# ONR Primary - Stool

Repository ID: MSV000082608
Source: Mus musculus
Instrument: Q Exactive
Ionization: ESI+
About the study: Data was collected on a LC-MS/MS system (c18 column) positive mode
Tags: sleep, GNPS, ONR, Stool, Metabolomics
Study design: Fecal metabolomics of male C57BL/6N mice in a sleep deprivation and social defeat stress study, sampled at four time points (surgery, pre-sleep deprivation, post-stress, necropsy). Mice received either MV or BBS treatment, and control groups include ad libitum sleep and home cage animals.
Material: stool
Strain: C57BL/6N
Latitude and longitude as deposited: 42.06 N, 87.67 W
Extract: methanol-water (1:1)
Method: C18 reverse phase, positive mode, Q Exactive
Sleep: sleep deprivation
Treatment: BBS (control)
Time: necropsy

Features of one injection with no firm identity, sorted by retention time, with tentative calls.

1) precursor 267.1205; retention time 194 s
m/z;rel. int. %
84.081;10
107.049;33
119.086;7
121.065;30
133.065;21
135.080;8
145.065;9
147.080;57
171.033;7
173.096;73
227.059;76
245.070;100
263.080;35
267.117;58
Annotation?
By mass alone: 84.081 C5H10N+.

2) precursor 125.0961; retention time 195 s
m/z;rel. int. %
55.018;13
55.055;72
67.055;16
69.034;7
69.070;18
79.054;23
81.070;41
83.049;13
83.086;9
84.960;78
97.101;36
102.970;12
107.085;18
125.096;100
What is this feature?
Mass differences fit H2O to 107.085, CO to 97.101, C3H6 to 83.049, C2H6O to 79.054. Ion C8H13O+, likely [M+H]+ of C8H12O; structure open. Estimated probability 0.79.

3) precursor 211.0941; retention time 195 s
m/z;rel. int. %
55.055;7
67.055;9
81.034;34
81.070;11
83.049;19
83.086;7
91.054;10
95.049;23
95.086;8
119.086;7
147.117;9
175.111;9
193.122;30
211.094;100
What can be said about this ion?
By mass alone: 95.086 C7H11+, 83.086 C6H11+, 83.049 C5H7O+, 81.070 C6H9+, 67.055 C5H7+.

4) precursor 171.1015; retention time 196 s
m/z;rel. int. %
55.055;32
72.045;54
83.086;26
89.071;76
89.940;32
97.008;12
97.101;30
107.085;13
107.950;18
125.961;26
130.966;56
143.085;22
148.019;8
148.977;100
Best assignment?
Mass differences fit CH2O2 + H2O to 107.085, C2H2O3 to 97.101. Peaks explained: 107.085 C8H11+, 97.101 C7H13+, 83.086 C6H11+, 55.055 C4H7+. Ion formula C9H15O3+; adduct and structure open. Much of the strong signal is not assigned to this ion.

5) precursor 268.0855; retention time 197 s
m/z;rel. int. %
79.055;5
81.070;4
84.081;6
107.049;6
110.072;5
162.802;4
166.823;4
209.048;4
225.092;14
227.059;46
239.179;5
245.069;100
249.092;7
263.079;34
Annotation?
By mass alone: 107.049 C7H7O+, 84.081 C5H10N+.

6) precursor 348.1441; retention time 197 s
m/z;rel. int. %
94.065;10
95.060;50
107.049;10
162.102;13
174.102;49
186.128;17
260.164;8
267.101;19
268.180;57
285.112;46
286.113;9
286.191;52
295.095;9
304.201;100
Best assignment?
Ion formula C18H22NO6+; adduct and structure open. A better scan would help confirm this. Much of the strong signal is not assigned to this ion.

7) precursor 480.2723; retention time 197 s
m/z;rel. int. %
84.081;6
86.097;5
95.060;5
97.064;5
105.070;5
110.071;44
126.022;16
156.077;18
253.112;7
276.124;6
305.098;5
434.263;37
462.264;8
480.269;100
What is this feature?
Mass differences fit H2O to 462.264. By mass alone: 110.071 C5H8N3+, 105.070 C8H9+, 95.060 C5H7N2+, 86.097 C5H12N+, 84.081 C5H10N+. Commonly read as 110.071 (histidine immonium), though other structures fit.

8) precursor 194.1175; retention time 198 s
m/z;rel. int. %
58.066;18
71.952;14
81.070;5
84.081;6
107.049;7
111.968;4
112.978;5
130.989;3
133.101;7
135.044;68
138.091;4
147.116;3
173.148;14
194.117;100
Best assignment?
Mass differences fit C3H9N to 135.044. Main product ions: 135.044 C8H7O2+, 133.101 C10H13+, 107.049 C7H7O+, 58.066 C3H8N+. Ion C11H16NO2+, likely [M]+ of C11H16NO2; structure open. Estimated probability 0.76.
Candidates for C11H16NO2 [M]+, with the chance of each: (4-carboxyphenyl)methyl-trimethylazanium, C[N+](C)(C)Cc1ccc(C(=O)O)cc1, p=48%; (3-carboxyphenyl)methyl-trimethylazanium, C[N+](C)(C)Cc1cccc(C(=O)O)c1, p=3%; none of these, p=49%

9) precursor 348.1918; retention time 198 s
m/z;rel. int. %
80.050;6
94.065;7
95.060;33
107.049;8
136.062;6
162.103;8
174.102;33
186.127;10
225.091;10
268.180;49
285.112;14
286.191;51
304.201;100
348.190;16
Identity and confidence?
Mass differences fit CO2 to 304.201. By mass alone: 107.049 C7H7O+, 95.060 C5H7N2+, 94.065 C6H8N+, 80.050 C5H6N+. Formula candidates: C18H26N3O4+ (score 0.67, explains 88%). The first would be C18H25N3O4 as [M+H]+.

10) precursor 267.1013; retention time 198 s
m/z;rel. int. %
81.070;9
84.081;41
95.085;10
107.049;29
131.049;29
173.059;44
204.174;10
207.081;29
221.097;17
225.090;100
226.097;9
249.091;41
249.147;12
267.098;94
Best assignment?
Mass differences fit H2O to 249.091, C2H2O to 225.090, CH2O2 to 221.097, C2H4O2 to 207.081. By mass alone: 95.085 C7H11+, 84.081 C5H10N+, 81.070 C6H9+. Commonly read as 84.081 (lysine or pipecolate immonium), though other structures fit.

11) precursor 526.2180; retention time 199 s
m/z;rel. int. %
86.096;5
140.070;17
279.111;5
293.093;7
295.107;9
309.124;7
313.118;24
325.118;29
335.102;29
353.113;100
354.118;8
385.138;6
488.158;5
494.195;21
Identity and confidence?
Best ion formula, uncertain: C27H32N3O8+. Estimated probability 0.66.

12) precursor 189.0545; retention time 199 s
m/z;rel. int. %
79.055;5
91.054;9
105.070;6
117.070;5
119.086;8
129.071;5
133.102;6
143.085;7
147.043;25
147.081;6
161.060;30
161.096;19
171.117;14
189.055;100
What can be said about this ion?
Mass differences fit CO to 161.060, C2H2O to 147.043. Ion formula C11H9O3+; adduct and structure open.

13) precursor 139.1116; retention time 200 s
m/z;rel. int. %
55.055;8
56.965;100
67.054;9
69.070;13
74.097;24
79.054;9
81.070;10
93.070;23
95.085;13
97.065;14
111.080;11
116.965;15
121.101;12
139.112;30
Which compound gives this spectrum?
Mass differences fit H2O to 121.101, C2H4 to 111.080, C3H6 to 97.065, C2H6O to 93.070. Peaks explained: 97.065 C6H9O+, 93.070 C7H9+, 69.070 C5H9+. Ion formula C9H15O+; adduct and structure open.

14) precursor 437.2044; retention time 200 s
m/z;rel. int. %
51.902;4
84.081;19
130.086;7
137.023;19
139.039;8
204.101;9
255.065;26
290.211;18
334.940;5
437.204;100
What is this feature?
Ion C23H30N2NaO5+, likely [M+Na]+ of C23H30N2O5; structure open. Class: Phenols. Another ion of the same compound would help confirm this. Estimated probability 0.88.

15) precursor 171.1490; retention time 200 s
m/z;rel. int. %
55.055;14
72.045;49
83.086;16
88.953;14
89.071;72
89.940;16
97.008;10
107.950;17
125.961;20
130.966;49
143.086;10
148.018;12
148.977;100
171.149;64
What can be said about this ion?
Best ion formula, uncertain: C9H19N2O+.

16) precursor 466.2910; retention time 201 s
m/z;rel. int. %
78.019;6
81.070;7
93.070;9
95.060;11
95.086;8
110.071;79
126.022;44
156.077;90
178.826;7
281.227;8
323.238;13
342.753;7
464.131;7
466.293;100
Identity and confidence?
Ion C24H40N3O6+, likely [M+H]+ of C24H39N3O6; structure open. Class: Carboxylic acids and derivatives. A better scan would help confirm this. Estimated probability 0.73.

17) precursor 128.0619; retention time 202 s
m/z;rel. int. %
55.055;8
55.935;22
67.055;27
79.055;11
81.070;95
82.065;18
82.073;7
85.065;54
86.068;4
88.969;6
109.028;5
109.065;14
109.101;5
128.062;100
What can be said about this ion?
By mass alone: 79.055 C6H7+, 67.055 C5H7+.

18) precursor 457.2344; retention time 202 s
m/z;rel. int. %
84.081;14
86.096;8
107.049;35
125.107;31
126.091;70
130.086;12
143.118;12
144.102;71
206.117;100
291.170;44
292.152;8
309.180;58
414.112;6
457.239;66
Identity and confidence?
By mass alone: 144.102 C7H14NO2+, 126.091 C7H12NO+, 125.107 C7H13N2+, 107.049 C7H7O+, 84.081 C5H10N+. Formula candidates: C25H33N2O6+ (score 0.09, explains 83%).

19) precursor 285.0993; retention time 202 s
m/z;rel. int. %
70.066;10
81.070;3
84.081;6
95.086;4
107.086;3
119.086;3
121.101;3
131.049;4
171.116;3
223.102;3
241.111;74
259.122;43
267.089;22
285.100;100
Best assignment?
Mass differences fit H2O to 267.089, CO2 to 241.111. By mass alone: 95.086 C7H11+, 84.081 C5H10N+, 70.066 C4H8N+.

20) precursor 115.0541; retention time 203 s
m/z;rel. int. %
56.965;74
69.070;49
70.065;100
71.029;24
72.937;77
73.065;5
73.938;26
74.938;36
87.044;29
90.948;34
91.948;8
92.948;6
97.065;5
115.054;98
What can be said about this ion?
Not annotated.

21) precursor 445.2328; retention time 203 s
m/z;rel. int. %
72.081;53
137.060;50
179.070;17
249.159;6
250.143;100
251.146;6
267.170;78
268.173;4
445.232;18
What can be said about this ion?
Tentatively JBIR-94, COc1cc(CCC(=O)NCCCCNC(=O)CCc2ccc(O)c(OC)c2)ccc1O (C24H32N2O6, [M+H]+). Class: Phenols. Estimated probability 0.70.
Candidates for C24H32N2O6 [M+H]+, with the chance of each: JBIR-94, COc1cc(CCC(=O)NCCCCNC(=O)CCc2ccc(O)c(OC)c2)ccc1O, p=70%; none of these, p=30%

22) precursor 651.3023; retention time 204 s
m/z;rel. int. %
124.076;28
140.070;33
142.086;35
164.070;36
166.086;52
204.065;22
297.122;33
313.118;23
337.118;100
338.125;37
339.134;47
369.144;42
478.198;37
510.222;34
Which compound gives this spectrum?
Ion C34H43N4O9+, likely [M+H]+ of C34H42N4O9; structure open. Estimated probability 0.87.

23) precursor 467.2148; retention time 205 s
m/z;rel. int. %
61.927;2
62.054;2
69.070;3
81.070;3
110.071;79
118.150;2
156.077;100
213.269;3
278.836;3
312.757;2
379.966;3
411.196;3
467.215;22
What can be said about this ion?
Ion formula C24H32N2NaO6+; adduct and structure open. Another ion of the same compound would help confirm this.

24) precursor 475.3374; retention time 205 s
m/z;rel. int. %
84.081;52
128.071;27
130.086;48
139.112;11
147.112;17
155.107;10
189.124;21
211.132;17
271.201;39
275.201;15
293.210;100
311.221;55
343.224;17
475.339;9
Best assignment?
Main product ions: 311.221 C18H31O4+, 130.086 C6H12NO2+, 84.081 C5H10N+. Best ion formula, uncertain: C24H47N2O7+. Estimated probability 0.59.

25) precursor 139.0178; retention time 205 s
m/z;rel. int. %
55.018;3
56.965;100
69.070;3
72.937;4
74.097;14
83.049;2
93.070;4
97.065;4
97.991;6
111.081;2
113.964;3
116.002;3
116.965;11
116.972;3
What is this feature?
Likely inorganic or metal-containing ion. Estimated probability 0.80.

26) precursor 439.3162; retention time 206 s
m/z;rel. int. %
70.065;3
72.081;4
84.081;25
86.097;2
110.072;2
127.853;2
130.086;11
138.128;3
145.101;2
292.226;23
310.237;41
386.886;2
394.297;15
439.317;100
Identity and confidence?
Best ion formula, uncertain: C24H43N2O5+. A better scan would help confirm this. Estimated probability 0.73.

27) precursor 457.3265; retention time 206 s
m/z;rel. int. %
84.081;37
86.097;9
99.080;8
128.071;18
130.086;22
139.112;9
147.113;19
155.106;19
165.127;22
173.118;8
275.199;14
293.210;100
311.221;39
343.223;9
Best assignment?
Best ion formula, uncertain: C24H45N2O6+. A better scan would help confirm this. Estimated probability 0.89.

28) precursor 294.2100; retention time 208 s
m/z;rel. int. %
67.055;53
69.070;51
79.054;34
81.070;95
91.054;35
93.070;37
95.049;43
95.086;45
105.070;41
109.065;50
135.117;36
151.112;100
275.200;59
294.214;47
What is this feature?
By mass alone: 93.070 C7H9+, 91.054 C7H7+, 81.070 C6H9+, 69.070 C5H9+, 67.055 C5H7+. Commonly read as 91.054 (benzyl or tropylium), though other structures fit.

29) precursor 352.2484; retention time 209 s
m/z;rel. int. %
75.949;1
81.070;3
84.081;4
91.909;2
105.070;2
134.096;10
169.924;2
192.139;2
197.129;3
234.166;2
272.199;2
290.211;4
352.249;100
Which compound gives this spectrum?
Best ion formula, uncertain: C20H34NO4+. A better scan would help confirm this. Estimated probability 0.81.
